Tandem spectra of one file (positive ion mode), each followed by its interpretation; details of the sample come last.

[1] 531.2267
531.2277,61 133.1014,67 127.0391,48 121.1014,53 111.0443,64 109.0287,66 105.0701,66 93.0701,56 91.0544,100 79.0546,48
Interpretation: Ion formula probably C25H39O10S+. This ion alone may not settle the call. It comes off at 8.6 min.
Peak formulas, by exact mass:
  531.2277 = C25H39O10S+ precursor
  133.1014 = C10H13+
  127.0391 = C6H7O3+
  121.1014 = C9H13+
  111.0443 = C6H7O2+
  109.0287 = C6H5O2+
  105.0701 = C8H9+
  93.0701 = C7H9+
  91.0544 = C7H7+
  79.0546 = C6H7+

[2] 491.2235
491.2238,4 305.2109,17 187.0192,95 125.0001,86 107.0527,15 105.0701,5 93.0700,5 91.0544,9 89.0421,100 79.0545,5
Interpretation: Low-mass fragments fit 93.0700 C7H9+, 91.0544 C7H7+, 79.0545 C6H7+. No confident formula. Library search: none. It comes off at 8.7 min.

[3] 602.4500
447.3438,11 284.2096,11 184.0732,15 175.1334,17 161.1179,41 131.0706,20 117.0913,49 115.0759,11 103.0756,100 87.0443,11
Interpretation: Ion formula probably C29H64NO11+. A better scan would help confirm this. It comes off at 8.5 min.
Peak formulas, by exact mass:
  184.0732 = C9H12O4+•
  175.1334 = C9H19O3+
  161.1179 = C8H17O3+
  131.0706 = C6H11O3+
  117.0913 = C6H13O2+
  115.0759 = C6H11O2+
  103.0756 = C5H11O2+
  87.0443 = C4H7O2+

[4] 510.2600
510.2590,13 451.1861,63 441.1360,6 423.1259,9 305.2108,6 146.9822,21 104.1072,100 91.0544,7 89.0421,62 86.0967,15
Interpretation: Likely the lipid LPC 16:4 (C24H42NO7P, [M+Na]+). It comes off at 8.8 min.
Peak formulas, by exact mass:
  510.2590 = C24H42NNaO7P+ precursor
  451.1861 = C21H33NaO7P+ (loss of C3H9N)
  305.2108 = C19H29O3+
  146.9822 = C2H5NaO4P+
  104.1072 = C5H14NO+
  91.0544 = C7H7+
  86.0967 = C5H12N+

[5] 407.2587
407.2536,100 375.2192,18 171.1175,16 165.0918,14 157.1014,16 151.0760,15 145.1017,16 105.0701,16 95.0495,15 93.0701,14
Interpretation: Low-mass fragments fit 171.1175 C13H15+, 165.0918 C10H13O2+, 157.1014 C12H13+, 151.0760 C9H11O2+, 145.1017 C11H13+, 105.0701 C8H9+, 95.0495 C6H7O+, 93.0701 C7H9+. No confident formula. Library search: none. It comes off at 8.8 min.

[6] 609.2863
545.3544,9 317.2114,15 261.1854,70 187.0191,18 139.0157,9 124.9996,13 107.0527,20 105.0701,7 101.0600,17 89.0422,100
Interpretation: Low-mass fragments fit 105.0701 C8H9+, 101.0600 C5H9O2+. No confident formula. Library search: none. It comes off at 8.8 min.

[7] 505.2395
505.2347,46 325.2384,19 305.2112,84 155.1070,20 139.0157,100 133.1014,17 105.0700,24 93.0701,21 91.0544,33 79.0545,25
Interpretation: Ion formula probably C25H38NaO9+. This ion alone may not settle the call. It comes off at 8.8 min.
Peak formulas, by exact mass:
  325.2384 = C19H33O4+
  305.2112 = C19H29O3+
  155.1070 = C9H15O2+
  133.1014 = C10H13+
  105.0700 = C8H9+
  93.0701 = C7H9+
  91.0544 = C7H7+
  79.0545 = C6H7+

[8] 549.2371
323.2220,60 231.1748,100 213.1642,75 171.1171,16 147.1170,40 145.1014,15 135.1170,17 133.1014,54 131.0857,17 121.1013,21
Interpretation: Tentatively the lipid SQMG 16:4 (C25H40O11S, [M+H]+). It comes off at 8.6 min.
Peak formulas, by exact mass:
  323.2220 = C19H31O4+
  231.1748 = C16H23O+
  213.1642 = C16H21+
  171.1171 = C13H15+
  147.1170 = C11H15+
  145.1014 = C11H13+
  135.1170 = C10H15+
  133.1014 = C10H13+
  131.0857 = C10H11+
  121.1013 = C9H13+

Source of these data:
Source: Pseudo-nitzschia delicatissima
Mass spectrometer: Q-Exactive
Extract: unfiltered
Material: culture dissolved organic matter
Data set: Pseudonitzschia Metabolomes
